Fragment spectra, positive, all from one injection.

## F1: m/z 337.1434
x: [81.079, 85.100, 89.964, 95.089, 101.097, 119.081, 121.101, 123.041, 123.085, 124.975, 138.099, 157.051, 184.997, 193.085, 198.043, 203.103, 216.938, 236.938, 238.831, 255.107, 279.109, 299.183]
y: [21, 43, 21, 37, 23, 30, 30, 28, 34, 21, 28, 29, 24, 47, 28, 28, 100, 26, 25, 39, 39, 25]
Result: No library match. No formula scored well. Fragments with one fitting formula: 121.101 C9H13+, 101.097 C6H13O+. RT = 1166 s

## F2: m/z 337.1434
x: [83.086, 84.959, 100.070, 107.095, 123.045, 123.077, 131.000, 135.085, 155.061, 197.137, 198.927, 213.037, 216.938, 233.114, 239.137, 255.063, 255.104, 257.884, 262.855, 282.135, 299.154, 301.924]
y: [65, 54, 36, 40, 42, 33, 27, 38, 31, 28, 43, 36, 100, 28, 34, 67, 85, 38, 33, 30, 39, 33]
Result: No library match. No formula scored well. Fragments with one fitting formula: 83.086 C6H11+. RT = 1169 s

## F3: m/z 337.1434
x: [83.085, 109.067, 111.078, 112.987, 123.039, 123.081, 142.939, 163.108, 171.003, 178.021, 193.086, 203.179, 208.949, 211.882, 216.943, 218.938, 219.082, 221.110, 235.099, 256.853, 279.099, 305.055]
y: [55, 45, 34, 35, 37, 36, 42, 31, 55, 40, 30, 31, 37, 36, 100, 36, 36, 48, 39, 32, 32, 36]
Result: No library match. No formula scored well. Fragments with one fitting formula: 83.085 C6H11+. RT = 1176 s

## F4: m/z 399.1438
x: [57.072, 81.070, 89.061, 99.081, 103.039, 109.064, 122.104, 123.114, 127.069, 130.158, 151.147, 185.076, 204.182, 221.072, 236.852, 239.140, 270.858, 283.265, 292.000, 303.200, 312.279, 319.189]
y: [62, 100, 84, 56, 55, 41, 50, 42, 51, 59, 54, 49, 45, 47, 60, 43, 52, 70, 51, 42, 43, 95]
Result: Ion formula probably C22H23O7+. Some main peaks are unassigned, so the spectrum may be mixed. RT = 1181 s

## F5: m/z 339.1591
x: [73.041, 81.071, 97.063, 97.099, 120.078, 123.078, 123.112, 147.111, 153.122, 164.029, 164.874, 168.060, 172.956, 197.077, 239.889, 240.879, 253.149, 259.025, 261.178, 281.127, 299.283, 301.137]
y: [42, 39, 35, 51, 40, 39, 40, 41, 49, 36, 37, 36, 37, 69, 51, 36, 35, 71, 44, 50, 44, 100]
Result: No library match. No formula scored well. RT = 1182 s

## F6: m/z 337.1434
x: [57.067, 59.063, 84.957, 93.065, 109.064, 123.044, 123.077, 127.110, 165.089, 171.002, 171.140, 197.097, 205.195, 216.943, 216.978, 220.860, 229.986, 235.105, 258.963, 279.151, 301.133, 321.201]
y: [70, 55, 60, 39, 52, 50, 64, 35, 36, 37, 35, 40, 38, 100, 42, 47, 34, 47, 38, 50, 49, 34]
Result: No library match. No formula scored well. RT = 1183 s

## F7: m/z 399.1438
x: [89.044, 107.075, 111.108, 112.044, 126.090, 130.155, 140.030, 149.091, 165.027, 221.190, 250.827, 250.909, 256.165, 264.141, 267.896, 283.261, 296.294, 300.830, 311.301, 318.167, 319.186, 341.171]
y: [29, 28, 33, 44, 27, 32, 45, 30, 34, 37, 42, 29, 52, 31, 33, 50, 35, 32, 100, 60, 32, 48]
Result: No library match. No formula scored well. Precursor loses SO3 to 319.186. Fragments with one fitting formula: 149.091 C5H13N2O3+. RT = 1184 s

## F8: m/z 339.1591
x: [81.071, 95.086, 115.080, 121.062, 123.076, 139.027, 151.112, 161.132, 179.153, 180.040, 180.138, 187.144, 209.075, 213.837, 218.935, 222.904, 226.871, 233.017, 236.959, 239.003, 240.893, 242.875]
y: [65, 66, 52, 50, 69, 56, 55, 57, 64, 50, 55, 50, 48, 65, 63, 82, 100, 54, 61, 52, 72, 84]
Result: Ion formula probably C21H23O4+. Some main peaks are unassigned, so the spectrum may be mixed. RT = 1186 s

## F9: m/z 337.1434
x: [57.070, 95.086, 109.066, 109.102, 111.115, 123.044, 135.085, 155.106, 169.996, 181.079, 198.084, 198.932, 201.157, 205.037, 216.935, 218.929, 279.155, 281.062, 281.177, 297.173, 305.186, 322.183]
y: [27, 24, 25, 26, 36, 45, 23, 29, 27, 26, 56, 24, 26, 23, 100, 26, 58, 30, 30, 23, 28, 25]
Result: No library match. No formula scored well. Fragments with one fitting formula: 123.044 C7H7O2+, 109.102 C8H13+, 95.086 C7H11+, 57.070 C4H9+. RT = 1187 s

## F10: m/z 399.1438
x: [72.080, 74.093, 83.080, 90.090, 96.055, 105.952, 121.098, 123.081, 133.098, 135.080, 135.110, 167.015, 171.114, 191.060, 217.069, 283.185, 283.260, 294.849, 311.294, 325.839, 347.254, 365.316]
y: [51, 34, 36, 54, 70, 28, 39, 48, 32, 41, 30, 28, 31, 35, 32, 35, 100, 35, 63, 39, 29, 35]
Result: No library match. No formula scored well. Fragments with one fitting formula: 135.080 C9H11O+. RT = 1188 s

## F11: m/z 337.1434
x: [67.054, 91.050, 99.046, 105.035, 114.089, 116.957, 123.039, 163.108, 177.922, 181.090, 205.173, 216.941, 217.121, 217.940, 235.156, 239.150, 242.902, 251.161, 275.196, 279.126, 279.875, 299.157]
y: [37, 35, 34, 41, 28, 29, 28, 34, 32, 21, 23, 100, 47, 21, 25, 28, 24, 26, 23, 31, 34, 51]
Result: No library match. No formula scored well. Fragments with one fitting formula: 67.054 C5H7+. RT = 1190 s

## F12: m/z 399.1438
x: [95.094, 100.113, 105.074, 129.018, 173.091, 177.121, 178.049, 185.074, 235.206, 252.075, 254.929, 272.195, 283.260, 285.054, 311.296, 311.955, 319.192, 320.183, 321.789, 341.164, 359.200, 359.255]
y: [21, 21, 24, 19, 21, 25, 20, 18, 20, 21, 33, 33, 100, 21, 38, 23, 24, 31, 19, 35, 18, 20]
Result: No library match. No formula scored well. Fragments with one fitting formula: 173.091 C7H13N2O3+. RT = 1191 s

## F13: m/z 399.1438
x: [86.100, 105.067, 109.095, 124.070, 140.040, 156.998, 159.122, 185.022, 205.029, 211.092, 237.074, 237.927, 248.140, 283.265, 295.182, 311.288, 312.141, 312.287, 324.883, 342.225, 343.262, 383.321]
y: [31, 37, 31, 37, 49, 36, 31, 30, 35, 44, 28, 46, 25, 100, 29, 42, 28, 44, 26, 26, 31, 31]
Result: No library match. No formula scored well. RT = 1195 s

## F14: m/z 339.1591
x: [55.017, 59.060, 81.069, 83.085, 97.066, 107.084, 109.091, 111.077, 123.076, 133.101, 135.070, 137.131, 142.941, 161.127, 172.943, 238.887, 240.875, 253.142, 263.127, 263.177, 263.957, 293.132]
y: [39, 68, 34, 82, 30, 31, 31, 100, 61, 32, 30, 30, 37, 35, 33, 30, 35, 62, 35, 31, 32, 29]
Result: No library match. No formula scored well. Fragments with one fitting formula: 133.101 C10H13+, 83.085 C6H11+, 59.060 C2H7N2+, 55.017 C3H3O+. RT = 1196 s

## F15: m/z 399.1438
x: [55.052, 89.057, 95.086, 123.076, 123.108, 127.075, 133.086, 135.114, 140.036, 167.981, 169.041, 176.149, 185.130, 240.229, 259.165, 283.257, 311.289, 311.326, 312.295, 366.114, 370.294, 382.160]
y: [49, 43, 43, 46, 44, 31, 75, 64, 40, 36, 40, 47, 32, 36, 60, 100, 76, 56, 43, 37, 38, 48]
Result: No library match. No formula scored well. Fragments with one fitting formula: 133.086 C6H13O3+, 95.086 C7H11+. RT = 1198 s

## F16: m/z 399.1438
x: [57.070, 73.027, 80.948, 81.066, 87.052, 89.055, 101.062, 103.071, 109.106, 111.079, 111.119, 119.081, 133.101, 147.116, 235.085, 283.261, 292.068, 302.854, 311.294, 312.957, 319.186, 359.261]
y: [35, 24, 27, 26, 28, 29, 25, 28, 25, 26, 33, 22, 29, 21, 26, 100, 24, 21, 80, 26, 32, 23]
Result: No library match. No formula scored well. Precursor loses SO3 to 319.186. Fragments with one fitting formula: 147.116 C11H15+, 133.101 C10H13+, 119.081 C4H11N2O2+, 57.070 C4H9+. RT = 1202 s

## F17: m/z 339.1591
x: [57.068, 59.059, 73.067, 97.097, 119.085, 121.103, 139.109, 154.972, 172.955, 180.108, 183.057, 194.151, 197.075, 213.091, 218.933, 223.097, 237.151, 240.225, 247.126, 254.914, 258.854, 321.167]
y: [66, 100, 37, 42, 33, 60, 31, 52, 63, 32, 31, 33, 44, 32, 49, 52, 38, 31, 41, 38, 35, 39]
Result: Ion formula probably C21H23O4+. Some main peaks are unassigned, so the spectrum may be mixed. RT = 1207 s

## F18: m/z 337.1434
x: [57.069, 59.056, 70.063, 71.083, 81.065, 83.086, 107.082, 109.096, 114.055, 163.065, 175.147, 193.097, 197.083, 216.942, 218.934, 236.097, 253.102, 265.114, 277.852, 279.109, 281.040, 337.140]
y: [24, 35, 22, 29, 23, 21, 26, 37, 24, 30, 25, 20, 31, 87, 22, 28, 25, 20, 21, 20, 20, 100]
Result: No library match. No formula scored well. Fragments with one fitting formula: 114.055 C5H8NO2+, 83.086 C6H11+, 57.069 C4H9+. RT = 1208 s

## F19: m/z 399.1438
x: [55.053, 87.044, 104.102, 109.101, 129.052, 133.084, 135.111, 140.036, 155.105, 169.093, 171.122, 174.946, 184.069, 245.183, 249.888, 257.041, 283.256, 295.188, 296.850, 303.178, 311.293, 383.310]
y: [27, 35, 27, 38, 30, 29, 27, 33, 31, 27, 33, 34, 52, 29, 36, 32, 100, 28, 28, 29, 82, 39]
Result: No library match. No formula scored well. Fragments with one fitting formula: 109.101 C8H13+, 87.044 C4H7O2+, 55.053 C4H7+. RT = 1209 s

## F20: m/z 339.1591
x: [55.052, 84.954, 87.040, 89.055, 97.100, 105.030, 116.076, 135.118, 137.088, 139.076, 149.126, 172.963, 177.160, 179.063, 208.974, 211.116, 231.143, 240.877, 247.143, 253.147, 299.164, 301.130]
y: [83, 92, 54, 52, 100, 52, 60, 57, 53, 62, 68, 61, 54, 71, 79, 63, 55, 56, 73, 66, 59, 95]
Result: Ion formula probably C21H23O4+. Some main peaks are unassigned, so the spectrum may be mixed. RT = 1210 s

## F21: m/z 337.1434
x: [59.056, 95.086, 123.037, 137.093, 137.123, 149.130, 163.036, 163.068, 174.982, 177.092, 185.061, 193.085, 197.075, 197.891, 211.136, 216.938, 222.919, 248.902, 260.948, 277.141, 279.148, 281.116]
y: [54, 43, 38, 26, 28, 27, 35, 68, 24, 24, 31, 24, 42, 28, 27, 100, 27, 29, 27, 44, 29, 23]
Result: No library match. No formula scored well. Fragments with one fitting formula: 95.086 C7H11+. RT = 1211 s

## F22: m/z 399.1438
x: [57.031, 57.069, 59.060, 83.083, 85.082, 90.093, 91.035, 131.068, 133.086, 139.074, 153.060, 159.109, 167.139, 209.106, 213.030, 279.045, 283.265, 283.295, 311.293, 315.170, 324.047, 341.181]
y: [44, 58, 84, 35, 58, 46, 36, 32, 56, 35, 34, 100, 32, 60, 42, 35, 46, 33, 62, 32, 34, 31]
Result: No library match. No formula scored well. Fragments with one fitting formula: 59.060 C2H7N2+, 57.069 C4H9+. RT = 1212 s

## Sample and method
Organism: Homo sapiens
Acquired on: 6520 Quadrupole Time-of-Flight LC/MS
Preparation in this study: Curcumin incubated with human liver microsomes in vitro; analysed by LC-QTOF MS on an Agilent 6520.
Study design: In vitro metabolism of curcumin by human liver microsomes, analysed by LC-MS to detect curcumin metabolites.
This injection: treatment: curcumin; material: human liver microsomes; setting: in vitro incubation
Study: curcumin metabolite by human liver microsomes in vitro
